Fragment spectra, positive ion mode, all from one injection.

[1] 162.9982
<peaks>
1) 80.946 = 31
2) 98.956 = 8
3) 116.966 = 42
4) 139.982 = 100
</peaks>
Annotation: Likely inorganic or metal-containing ion. (p = 0.80). Observed at 7.8 min.

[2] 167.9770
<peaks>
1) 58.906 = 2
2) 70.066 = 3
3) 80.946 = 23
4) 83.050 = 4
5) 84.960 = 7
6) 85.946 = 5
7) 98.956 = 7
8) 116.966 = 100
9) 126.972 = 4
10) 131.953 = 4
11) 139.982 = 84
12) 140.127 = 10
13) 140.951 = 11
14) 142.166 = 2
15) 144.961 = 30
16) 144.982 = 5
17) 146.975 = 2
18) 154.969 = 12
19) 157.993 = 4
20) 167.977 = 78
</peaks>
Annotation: Likely inorganic or metal-containing ion. (p = 0.80). Observed at 7.8 min.

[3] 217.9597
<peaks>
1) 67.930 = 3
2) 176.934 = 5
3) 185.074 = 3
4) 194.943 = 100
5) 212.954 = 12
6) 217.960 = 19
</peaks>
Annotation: Likely inorganic or metal-containing ion. (p = 0.80). Observed at 7.8 min.

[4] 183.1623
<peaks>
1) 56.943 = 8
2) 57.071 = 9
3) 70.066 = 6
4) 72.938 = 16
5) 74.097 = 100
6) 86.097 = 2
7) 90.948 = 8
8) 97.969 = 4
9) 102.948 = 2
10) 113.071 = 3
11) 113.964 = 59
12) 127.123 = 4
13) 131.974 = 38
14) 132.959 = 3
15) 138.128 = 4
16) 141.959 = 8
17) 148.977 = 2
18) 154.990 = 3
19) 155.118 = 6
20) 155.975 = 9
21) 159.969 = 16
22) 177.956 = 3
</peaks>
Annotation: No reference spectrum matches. No confident formula. Fragments with one fitting formula: 74.097 C4H12N+. Observed at 7.8 min.

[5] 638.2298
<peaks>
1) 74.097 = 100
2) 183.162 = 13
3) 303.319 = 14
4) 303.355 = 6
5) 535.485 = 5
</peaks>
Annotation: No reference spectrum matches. Ranked ion formulas (unconfirmed): C26H40NO17+ (62% of fragment height). Fragments with one fitting formula: 74.097 C4H12N+. Observed at 7.8 min.

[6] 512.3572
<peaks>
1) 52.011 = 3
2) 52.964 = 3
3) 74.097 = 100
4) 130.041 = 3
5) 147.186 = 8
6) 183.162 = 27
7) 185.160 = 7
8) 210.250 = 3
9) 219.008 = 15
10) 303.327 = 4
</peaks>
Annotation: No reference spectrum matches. Ranked ion formulas (unconfirmed): C28H50NO7+ (57% of fragment height). Fragments with one fitting formula: 74.097 C4H12N+. Observed at 7.9 min.

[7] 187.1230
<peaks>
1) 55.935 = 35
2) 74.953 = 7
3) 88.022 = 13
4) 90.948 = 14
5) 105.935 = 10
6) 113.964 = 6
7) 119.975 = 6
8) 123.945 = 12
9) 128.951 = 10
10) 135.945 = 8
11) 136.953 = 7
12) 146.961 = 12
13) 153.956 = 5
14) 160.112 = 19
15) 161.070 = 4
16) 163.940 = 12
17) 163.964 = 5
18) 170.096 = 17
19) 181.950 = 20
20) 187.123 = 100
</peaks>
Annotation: Ion formula C12H15N2+; adduct and structure open. A better scan would help confirm this. Observed at 8.0 min.

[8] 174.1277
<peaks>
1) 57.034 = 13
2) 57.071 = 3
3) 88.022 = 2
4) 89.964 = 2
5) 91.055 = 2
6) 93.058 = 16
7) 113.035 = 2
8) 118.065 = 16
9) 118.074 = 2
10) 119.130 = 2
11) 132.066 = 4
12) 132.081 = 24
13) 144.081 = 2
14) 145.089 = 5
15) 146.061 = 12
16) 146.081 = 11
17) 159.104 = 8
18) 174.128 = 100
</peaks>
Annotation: Likely 2,2,4-Trimethyl-1,2-dihydroquinoline, CC1=CC(C)(C)Nc2ccccc21 or a close isomer (C12H15N, [M+H]+). (p = 0.73). Observed at 8.0 min.
Fragment ions: 57.071 C4H9+ | 91.055 C7H7+ loss of C5H9N | 93.058 C6H7N+• | 118.065 C8H8N+ loss of C4H8 | 132.081 C9H10N+ loss of C3H6 | 144.081 C10H10N+ loss of C2H6 | 145.089 C10H11N+• | 159.104 C11H13N+• | 174.128 precursor
Chance of each structure for C12H15N [M+H]+: 0.37 2,2,4-Trimethyl-1,2-dihydroquinoline, CC1=CC(C)(C)Nc2ccccc21 | 0.63 not listed

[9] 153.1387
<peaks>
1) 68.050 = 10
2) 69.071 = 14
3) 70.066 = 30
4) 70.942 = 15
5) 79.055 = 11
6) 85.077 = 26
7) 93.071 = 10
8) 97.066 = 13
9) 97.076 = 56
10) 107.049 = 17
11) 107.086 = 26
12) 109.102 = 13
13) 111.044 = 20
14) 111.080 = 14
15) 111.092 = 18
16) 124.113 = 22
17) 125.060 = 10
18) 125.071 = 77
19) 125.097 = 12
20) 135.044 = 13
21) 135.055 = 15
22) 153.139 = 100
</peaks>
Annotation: Best ion formula, uncertain: C9H17N2+. (p = 0.59). Observed at 8.0 min.
Fragment ions: 68.050 C4H6N+ loss of C5H11N | 69.071 C5H9+ loss of C4H8N2 | 70.066 C4H8N+ loss of C5H9N | 79.055 C6H7+ loss of C3H10N2 | 85.077 C4H9N2+ loss of C5H8 | 93.071 C7H9+ loss of C2H8N2 | 97.076 C5H9N2+ loss of C4H8 | 107.086 C8H11+ loss of CH6N2 | 109.102 C8H13+ loss of CH4N2 | 111.092 C6H11N2+ loss of C3H6 | 124.113 C8H14N+ loss of CH3N | 153.139 precursor

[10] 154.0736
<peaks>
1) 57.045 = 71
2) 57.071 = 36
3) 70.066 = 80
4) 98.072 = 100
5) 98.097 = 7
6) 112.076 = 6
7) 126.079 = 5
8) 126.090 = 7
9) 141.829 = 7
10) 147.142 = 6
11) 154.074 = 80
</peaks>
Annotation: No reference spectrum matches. No confident formula. Fragments with one fitting formula: 112.076 C6H10NO+, 98.072 C4H8N3+. Observed at 8.0 min.

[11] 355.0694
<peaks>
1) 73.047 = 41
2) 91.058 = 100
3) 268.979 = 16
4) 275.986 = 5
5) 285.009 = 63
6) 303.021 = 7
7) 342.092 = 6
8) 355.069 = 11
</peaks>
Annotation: Likely siloxane background ion. (p = 0.95). Observed at 8.1 min.

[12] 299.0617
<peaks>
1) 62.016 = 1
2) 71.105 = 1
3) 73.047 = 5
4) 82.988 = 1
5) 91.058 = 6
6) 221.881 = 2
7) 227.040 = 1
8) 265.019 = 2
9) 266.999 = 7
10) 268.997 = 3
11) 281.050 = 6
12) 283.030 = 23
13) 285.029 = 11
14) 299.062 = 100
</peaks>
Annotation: Likely metal adduct ion. (p = 0.52). Observed at 8.1 min.

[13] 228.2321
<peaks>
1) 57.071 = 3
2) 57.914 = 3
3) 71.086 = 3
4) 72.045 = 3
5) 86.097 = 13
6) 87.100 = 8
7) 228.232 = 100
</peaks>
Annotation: Best ion formula, uncertain: C14H30NO+. (p = 0.88). Observed at 8.1 min.
Fragment ions: 57.071 C4H9+ | 71.086 C5H11+ | 72.045 C3H6NO+ | 86.097 C5H12N+ | 228.232 precursor

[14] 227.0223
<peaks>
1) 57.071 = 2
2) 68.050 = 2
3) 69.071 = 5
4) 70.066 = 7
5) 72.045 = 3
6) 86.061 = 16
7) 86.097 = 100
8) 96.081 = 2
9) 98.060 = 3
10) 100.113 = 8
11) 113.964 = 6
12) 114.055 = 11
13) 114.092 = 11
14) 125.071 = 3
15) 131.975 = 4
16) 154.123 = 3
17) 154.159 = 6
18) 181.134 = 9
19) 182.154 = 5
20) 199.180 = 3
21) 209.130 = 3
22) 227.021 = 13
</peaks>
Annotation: Likely inorganic or metal-containing ion. A better scan would help confirm this. (p = 0.78). Observed at 8.1 min.

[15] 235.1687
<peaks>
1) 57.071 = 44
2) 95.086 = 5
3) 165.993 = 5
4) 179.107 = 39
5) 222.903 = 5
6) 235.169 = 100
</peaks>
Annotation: [M+H]+ of C15H22O2; best candidate, uncertain: 3,5-Ditert-butyl-4-hydroxybenzaldehyde, CC(C)(C)c1cc(C=O)cc(C(C)(C)C)c1O. (p = 0.58). Observed at 8.1 min.
Fragment ions: 57.071 C4H9+ | 95.086 C7H11+ | 179.107 C11H15O2+ loss of C4H8 | 235.169 precursor
Chance of each structure for C15H22O2 [M+H]+: 0.58 3,5-Ditert-butyl-4-hydroxybenzaldehyde, CC(C)(C)c1cc(C=O)cc(C(C)(C)C)c1O | 0.06 3,5-Di-tert-butylsalicylaldehyde, CC(C)(C)c1cc(C=O)c(O)c(C(C)(C)C)c1 | 0.36 not listed

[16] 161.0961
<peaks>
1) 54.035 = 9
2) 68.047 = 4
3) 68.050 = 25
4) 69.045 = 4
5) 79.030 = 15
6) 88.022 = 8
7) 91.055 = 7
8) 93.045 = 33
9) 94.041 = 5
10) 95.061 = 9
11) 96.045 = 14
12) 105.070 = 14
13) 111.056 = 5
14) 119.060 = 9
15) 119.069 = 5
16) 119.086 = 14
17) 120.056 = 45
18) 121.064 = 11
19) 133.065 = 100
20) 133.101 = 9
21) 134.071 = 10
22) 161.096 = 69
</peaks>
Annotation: Best ion formula, uncertain: C11H13O+. Observed at 8.2 min.

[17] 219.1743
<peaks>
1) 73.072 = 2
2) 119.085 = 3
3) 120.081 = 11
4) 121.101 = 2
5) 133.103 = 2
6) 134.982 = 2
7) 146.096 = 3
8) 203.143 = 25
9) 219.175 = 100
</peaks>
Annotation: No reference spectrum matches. No confident formula. Fragments with one fitting formula: 146.096 C10H12N+, 119.085 C9H11+. Observed at 8.2 min.

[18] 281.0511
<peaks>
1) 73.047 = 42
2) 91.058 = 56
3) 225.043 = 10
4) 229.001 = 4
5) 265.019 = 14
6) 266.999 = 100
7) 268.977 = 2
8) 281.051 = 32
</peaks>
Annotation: Likely siloxane background ion. (p = 0.95). Observed at 8.2 min.

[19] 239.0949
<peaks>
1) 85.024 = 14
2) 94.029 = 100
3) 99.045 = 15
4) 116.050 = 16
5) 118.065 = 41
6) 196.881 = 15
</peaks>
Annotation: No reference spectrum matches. Ranked ion formulas (unconfirmed): C12H16ClN2O+ (64% of fragment height). Fragments with one fitting formula: 118.065 C8H8N+, 116.050 C8H6N+, 94.029 C5H4NO+. Observed at 8.2 min.

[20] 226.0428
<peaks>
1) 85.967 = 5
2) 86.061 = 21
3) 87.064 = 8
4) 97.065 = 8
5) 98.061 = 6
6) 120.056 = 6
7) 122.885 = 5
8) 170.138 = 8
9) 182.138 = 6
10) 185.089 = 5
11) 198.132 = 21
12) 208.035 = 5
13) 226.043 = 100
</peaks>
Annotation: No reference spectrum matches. No confident formula. Observed at 8.3 min.

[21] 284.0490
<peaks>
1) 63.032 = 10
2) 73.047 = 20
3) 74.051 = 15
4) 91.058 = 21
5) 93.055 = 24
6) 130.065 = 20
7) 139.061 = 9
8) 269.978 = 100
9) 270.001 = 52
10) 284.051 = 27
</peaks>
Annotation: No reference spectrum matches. No confident formula. Fragments with one fitting formula: 130.065 C9H8N+, 93.055 C3H9O3+. Often a marker: 130.065 (indole methylene); isomers are possible. Observed at 8.3 min.

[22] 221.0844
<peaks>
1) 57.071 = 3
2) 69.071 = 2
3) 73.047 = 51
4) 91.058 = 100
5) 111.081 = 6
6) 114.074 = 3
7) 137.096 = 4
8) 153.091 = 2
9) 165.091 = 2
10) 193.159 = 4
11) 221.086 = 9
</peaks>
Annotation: Likely metal adduct ion. A better scan would help confirm this. (p = 0.95). Observed at 8.4 min.

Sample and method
Source: Bacillus subtilis
Treatment: untreated control
Data set: ChemProp2-Xenobiotic Metabolism
Tags: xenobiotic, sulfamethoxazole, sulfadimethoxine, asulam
